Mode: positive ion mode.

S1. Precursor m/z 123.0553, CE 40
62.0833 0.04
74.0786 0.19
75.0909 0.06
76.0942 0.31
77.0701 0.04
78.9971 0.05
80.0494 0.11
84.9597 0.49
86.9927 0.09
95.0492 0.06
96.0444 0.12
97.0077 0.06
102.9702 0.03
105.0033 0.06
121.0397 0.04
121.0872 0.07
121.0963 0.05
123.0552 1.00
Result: Low-mass fragments fit 96.0444 C5H6NO+, 95.0492 C6H7O+, 80.0494 C5H6N+. No confident formula. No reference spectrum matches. The spectrum may be mixed. Retention time: 3.3 min.

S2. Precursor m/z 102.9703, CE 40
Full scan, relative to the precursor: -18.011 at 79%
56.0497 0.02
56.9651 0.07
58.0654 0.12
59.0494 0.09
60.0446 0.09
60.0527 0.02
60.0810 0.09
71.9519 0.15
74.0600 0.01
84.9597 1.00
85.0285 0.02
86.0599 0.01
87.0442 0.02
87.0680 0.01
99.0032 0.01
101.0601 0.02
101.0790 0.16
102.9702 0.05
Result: Reads as inorganic or metal-containing ion. Retention time: 3.3 min.

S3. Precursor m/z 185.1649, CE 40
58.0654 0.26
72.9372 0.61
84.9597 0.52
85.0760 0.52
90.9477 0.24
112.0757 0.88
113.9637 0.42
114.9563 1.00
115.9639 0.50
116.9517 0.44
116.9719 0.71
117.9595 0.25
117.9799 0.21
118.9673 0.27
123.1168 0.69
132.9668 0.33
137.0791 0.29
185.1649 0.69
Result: Ion formula probably C10H21N2O+. This spectrum alone may not be enough to confirm it. Some main peaks are unassigned, so the spectrum may be mixed. The spectrum may be mixed. Retention time: 3.3 min.

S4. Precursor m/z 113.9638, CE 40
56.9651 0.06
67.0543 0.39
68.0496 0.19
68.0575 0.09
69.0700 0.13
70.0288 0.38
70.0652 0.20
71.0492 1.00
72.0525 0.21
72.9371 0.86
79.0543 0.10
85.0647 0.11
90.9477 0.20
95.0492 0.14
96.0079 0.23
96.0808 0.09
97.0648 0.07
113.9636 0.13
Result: Likely iron adduct ion: FeC2H4NO+. A better scan would help confirm this. The spectrum may be mixed. Retention time: 3.3 min.

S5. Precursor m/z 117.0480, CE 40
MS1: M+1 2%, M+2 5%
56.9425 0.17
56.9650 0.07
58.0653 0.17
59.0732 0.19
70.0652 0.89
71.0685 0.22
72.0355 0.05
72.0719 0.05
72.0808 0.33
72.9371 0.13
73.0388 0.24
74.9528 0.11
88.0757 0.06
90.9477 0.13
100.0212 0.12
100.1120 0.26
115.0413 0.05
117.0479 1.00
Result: Losses from the precursor: NH3 to 100.0212. Low-mass fragments fit 70.0652 C4H8N+, 58.0653 C3H8N+. Often a marker: 70.0652 (proline immonium); isomers are possible. No confident formula. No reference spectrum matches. Retention time: 3.3 min.

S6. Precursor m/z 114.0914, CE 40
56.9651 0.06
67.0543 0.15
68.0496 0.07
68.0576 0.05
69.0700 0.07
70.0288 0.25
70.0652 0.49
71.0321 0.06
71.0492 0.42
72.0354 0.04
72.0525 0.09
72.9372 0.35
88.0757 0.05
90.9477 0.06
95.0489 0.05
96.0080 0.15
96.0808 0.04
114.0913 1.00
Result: Ion C6H12NO+, likely [M+H]+ of C6H11NO; structure open. The spectrum may be mixed. Retention time: 3.3 min.
Chance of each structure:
Caprolactam, OC1=NCCCCC1 as [M+H]+ 0.25
Aminocaproic acid, NCCCCCC(=O)O as [M+H-H2O]+ 0.04
other 0.71
Annotated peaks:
67.0543 = C5H7+ (loss of CH5NO)
68.0496 = C4H6N+ (loss of C2H6O)
69.0700 = C5H9+ (loss of CH3NO)
70.0288 = C3H4NO+ (loss of C3H8)
70.0652 = C4H8N+ (loss of C2H4O)
71.0492 = C4H7O+ (loss of C2H5N)
88.0757 = C4H10NO+ (loss of C2H2)
96.0808 = C6H10N+ (loss of H2O)
114.0913 = C6H12NO+ precursor

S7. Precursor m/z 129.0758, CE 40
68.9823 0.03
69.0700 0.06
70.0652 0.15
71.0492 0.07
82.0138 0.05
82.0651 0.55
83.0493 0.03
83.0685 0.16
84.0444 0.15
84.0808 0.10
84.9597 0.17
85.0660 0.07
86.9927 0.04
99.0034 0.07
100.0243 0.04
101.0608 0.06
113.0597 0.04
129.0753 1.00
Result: Low-mass fragments fit 84.0444 C4H6NO+. Often a marker: 84.0444 (glutamate or glutamine fragment); isomers are possible. No confident formula. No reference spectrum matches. The spectrum may be mixed. Retention time: 3.3 min.

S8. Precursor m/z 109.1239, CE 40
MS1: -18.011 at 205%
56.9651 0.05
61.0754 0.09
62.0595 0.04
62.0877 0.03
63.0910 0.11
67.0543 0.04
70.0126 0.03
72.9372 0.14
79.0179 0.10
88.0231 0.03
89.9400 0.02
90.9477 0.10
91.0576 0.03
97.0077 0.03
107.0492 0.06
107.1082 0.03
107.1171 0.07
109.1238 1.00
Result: No confident formula. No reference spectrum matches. Retention time: 3.3 min.

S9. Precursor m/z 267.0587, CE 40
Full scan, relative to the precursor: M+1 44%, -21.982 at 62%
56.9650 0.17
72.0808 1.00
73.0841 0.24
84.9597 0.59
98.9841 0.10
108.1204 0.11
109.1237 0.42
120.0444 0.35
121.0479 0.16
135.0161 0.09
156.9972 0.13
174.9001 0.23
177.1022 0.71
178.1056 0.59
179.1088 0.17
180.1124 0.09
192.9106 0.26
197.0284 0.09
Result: Low-mass fragments fit 72.0808 C4H10N+. No confident formula. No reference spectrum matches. Retention time: 3.3 min.

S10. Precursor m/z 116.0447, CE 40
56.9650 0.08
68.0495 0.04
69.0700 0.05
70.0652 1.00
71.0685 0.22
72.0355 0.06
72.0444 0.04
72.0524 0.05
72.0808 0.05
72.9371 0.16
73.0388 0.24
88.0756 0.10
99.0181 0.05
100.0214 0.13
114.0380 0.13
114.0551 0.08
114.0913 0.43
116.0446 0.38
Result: No confident formula. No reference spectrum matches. The spectrum may be mixed. Retention time: 3.3 min.

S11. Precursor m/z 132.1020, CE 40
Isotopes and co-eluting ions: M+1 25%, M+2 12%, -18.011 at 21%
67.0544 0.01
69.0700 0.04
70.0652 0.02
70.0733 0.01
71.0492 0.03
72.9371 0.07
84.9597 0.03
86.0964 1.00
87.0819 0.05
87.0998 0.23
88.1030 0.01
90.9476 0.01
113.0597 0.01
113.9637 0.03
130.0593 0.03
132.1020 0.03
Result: Losses from the precursor: CH2O2 to 86.0964. Low-mass fragments fit 86.0964 C5H12N+. Often a marker: 86.0964 (leucine or isoleucine immonium); isomers are possible. No confident formula. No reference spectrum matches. Retention time: 3.3 min.

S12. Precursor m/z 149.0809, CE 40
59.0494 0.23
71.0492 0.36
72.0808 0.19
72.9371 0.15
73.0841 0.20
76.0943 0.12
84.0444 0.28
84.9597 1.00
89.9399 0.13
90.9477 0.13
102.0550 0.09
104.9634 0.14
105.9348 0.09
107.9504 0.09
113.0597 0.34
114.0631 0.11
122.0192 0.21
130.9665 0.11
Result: Losses from the precursor: 2 H2O to 113.0597. Low-mass fragments fit 102.0550 C4H8NO2+, 84.0444 C4H6NO+, 72.0808 C4H10N+, 71.0492 C4H7O+, 59.0494 C3H7O+. Often a marker: 84.0444 (glutamate or glutamine fragment); isomers are possible. No confident formula. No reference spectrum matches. The spectrum may be mixed. Retention time: 3.3 min.

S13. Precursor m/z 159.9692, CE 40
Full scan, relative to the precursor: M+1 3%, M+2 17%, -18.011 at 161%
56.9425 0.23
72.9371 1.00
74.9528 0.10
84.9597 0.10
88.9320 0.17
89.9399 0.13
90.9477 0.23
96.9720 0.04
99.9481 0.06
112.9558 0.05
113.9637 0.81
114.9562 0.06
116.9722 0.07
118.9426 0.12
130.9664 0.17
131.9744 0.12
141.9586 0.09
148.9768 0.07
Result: Reads as inorganic or metal-containing ion. Retention time: 3.3 min.

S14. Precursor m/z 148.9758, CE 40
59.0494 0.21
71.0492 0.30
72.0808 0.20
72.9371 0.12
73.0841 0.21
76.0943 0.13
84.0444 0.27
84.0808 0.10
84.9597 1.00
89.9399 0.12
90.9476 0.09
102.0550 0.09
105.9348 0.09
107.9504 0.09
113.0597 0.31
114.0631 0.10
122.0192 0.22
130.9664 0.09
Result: Losses from the precursor: CH2O2 + H2O to 84.9597. No confident formula. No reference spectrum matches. The spectrum may be mixed. Retention time: 3.3 min.

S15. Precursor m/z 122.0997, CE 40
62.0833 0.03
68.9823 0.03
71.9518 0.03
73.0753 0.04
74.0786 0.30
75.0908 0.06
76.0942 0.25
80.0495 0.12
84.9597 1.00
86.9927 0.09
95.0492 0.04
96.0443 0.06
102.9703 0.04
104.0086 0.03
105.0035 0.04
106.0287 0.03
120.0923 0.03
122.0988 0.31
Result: No confident formula. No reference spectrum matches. The spectrum may be mixed. Retention time: 3.3 min.

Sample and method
Organism: Caenorhabditis elegans
Method: positive mode
Treatment: heat shock
Extract: Unfractionated
Title: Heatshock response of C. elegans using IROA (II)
